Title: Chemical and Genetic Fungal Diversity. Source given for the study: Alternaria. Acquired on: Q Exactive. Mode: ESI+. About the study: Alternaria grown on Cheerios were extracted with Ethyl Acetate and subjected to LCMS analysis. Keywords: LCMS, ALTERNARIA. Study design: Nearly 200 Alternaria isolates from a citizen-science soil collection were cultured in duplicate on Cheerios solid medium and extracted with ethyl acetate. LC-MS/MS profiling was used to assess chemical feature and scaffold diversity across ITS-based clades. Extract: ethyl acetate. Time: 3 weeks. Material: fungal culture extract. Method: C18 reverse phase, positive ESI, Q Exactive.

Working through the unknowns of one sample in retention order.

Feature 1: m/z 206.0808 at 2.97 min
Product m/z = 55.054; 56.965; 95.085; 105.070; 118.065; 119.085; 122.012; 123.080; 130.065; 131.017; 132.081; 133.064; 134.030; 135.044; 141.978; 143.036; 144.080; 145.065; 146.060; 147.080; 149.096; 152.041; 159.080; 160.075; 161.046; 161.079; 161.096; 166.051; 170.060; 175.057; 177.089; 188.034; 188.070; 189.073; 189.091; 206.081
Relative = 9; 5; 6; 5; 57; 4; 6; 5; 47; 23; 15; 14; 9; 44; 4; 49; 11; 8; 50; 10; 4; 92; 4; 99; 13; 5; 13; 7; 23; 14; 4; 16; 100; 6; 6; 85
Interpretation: Tentatively Indolelactic acid, O=C(O)C(O)Cc1c[nH]c2ccccc12 or a related isomer (C11H11NO3, [M+H]+). Estimated probability 0.69.
Fragment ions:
  55.054 = C4H7+ (C7H5NO3 lost)
  105.070 = C8H9+ (C3H3NO3 lost)
  118.065 = C8H8N+ (C3H4O3 lost)
  119.085 = C9H11+ (C2HNO3 lost)
  123.080 = C8H11O+ (C3HNO2 lost)
  130.065 = C9H8N+ (C2H4O3 lost)
  132.081 = C9H10N+ (C2H2O3 lost)
  133.064 = C9H9O+ (C2H3NO2 lost)
  135.044 = C8H7O2+ (C3H5NO lost)
  143.036 = C9H5NO+•
  144.080 = C10H10N+ (CH2O3 lost)
  145.065 = C10H9O+ (CH3NO2 lost)
  146.060 = C9H8NO+ (C2H4O2 lost)
  147.080 = C10H11O+ (CHNO2 lost)
  160.075 = C10H10NO+ (CH2O2 lost)
  161.046 = C9H7NO2+•
  170.060 = C11H8NO+ (2 H2O lost)
  188.070 = C11H10NO2+ (H2O lost)
  206.081 = C11H12NO3+ precursor
Structure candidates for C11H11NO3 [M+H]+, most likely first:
  Indolelactic acid, O=C(O)C(O)Cc1c[nH]c2ccccc12 0.33
  something else 0.67

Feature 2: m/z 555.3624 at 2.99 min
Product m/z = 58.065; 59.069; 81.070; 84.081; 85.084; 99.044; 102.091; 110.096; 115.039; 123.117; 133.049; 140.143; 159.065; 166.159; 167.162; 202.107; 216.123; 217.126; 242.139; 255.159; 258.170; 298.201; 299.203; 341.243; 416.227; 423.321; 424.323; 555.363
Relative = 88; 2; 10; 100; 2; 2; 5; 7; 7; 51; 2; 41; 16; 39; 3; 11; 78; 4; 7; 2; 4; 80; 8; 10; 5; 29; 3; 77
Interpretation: Likely formula C29H50N2O8 ([M+H]+, ion C29H51N2O8+). Estimated probability 0.90.
Fragment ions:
  58.065 = C3H8N+
  81.070 = C6H9+
  84.081 = C5H10N+
  102.091 = C5H12NO+
  110.096 = C7H12N+
  115.039 = C5H7O3+
  123.117 = C9H15+
  140.143 = C9H18N+
  159.065 = C7H11O4+
  166.159 = C11H20N+
  202.107 = C9H16NO4+
  216.123 = C10H18NO4+
  242.139 = C12H20NO4+
  298.201 = C16H28NO4+
  341.243 = C18H33N2O4+
  416.227 = C20H34NO8+ (C9H17N lost)
  423.321 = C24H43N2O4+ (C5H8O4 lost)
  555.363 = C29H51N2O8+ precursor

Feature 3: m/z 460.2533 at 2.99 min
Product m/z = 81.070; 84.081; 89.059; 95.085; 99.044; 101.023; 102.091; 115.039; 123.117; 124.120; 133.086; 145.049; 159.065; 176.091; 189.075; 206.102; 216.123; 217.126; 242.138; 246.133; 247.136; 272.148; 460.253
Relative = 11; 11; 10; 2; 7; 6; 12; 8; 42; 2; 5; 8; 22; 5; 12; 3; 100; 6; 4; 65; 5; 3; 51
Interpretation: Ion formula probably C22H38NO9+. Estimated probability 0.87.
Fragment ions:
  81.070 = C6H9+
  84.081 = C5H10N+
  89.059 = C4H9O2+
  99.044 = C5H7O2+
  101.023 = C4H5O3+
  102.091 = C5H12NO+
  115.039 = C5H7O3+
  123.117 = C9H15+
  133.086 = C6H13O3+
  145.049 = C6H9O4+
  159.065 = C7H11O4+
  176.091 = C7H14NO4+
  189.075 = C8H13O5+
  216.123 = C10H18NO4+
  242.138 = C12H20NO4+
  246.133 = C11H20NO5+
  460.253 = C22H38NO9+ precursor

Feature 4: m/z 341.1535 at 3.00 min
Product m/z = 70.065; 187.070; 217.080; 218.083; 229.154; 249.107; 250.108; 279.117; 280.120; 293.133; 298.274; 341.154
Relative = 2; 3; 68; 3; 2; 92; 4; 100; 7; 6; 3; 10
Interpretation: Likely formula C11H22N6O5 ([M+Na]+, ion C11H22N6NaO5+). Estimated probability 0.77.
Fragment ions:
  217.080 = C6H11N5O4+•
  249.107 = C8H14N6NaO2+ (C3H8O3 lost)
  279.117 = C9H16N6NaO3+ (C2H6O2 lost)
  293.133 = C10H18N6NaO3+ (CH4O2 lost)
  341.154 = C11H22N6NaO5+ precursor
Structure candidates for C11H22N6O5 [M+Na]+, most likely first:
  COCNc1nc(N(CO)COC)nc(N(CO)COC)n1 0.20
  COCN(CO)c1nc(NCO)nc(N(COC)COC)n1 0.17
  something else 0.63

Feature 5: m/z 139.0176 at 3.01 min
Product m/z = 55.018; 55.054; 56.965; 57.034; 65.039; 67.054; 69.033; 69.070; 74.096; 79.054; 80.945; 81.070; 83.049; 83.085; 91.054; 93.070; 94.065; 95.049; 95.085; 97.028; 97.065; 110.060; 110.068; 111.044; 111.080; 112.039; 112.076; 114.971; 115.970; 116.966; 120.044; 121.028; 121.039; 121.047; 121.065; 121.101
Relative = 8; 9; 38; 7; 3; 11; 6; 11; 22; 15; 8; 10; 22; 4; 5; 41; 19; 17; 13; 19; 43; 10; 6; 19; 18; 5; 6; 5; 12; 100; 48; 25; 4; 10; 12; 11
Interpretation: Low-mass fragments fit 57.034 C3H5O+, 55.054 C4H7+.

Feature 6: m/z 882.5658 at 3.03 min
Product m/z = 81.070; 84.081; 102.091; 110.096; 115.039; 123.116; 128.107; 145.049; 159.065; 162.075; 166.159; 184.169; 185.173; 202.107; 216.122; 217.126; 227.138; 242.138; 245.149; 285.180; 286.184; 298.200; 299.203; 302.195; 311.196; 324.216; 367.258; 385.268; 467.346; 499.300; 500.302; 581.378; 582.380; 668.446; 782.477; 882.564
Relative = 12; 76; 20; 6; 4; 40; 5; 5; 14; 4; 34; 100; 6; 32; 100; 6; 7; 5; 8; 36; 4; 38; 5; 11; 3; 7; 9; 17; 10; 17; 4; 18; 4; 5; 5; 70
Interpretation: Low-mass fragments fit 166.159 C11H20N+, 159.065 C7H11O4+, 123.116 C9H15+, 110.096 C7H12N+, 102.091 C5H12NO+, 84.081 C5H10N+, 81.070 C6H9+. Commonly read as 84.081 (lysine or pipecolate immonium), though other structures fit.

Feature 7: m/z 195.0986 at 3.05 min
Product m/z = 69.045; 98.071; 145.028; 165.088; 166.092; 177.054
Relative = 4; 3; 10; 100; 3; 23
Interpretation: Ion formula probably C7H11N6O+. May be an in-source fragment. Estimated probability 0.87.
Fragment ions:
  69.045 = C3H5N2+ (C4H6N4O lost)
  165.088 = C6H9N6+ (CH2O lost)

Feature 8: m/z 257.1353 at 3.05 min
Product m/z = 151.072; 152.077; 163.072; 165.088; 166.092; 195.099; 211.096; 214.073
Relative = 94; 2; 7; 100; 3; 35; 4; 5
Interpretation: Ion formula probably C9H17N6O3+. Estimated probability 0.64.
Fragment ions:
  163.072 = C6H7N6+ (C3H10O3 lost)
  165.088 = C6H9N6+ (C3H8O3 lost)
  195.099 = C7H11N6O+ (C2H6O2 lost)
Structure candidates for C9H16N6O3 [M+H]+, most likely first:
  COCNc1nc(NCC=O)nc(NCOC)n1 0.11
  N-[4,6-bis(methoxymethylamino)-1,3,5-triazin-2-yl]acetamide, COCNc1nc(NCOC)nc(NC(C)=O)n1 0.05
  something else 0.84
